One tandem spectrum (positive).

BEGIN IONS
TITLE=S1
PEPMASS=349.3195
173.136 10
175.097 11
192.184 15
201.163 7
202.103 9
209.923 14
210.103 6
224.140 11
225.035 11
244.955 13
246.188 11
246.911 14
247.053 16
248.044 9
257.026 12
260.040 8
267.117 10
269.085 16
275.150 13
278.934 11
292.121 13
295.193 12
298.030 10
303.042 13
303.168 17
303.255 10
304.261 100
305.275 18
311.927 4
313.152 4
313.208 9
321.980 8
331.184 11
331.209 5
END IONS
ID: Ion formula probably C22H41N2O+. A better scan would help confirm this. Much of the strong signal is not assigned to this ion. Retention time: 3.2 min.

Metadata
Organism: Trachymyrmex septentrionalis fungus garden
Acquired on: maXis
Extract: dichloromethane/methanol
Method: C18 reversed phase, ESI, maXis Q-TOF
Material: fungus garden
Dataset: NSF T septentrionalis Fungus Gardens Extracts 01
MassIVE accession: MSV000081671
